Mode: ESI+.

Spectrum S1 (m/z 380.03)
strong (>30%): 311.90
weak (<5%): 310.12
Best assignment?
Reads as inorganic or metal-containing ion. This scan alone may not settle the call. Elutes at 2555 s. Energy setting: 35.

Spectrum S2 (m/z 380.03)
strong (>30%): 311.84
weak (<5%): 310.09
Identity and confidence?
Reads as inorganic or metal-containing ion. This scan alone may not settle the call. Elutes at 2557 s. Energy setting: 35.

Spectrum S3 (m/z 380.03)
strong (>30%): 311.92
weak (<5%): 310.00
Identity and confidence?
Reads as inorganic or metal-containing ion. This scan alone may not settle the call. Elutes at 2558 s. Energy setting: 35.

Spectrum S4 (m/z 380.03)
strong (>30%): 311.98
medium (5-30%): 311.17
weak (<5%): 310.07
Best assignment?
Reads as inorganic or metal-containing ion. Elutes at 2560 s. Energy setting: 35.

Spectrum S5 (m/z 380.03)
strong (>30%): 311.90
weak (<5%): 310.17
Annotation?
Reads as inorganic or metal-containing ion. This scan alone may not settle the call. Elutes at 2562 s. Energy setting: 35.

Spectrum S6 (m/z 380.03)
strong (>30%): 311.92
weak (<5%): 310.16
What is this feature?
Reads as inorganic or metal-containing ion. This scan alone may not settle the call. Elutes at 2563 s. Energy setting: 35.

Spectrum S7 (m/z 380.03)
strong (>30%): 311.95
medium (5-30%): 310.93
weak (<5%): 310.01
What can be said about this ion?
Reads as inorganic or metal-containing ion. This scan alone may not settle the call. Elutes at 2567 s. Energy setting: 35.

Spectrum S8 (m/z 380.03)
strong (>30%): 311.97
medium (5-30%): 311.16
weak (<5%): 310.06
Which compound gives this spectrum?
Reads as inorganic or metal-containing ion. This scan alone may not settle the call. Elutes at 2569 s. Energy setting: 35.

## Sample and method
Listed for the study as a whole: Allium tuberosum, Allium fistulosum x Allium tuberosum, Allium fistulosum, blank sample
MS platform: LTQ-FT (Thermo Fisher Scientific)
Sample metadata: organism: Allium tuberosum; cultivar: Kinumidori; tissue: leaf
Title: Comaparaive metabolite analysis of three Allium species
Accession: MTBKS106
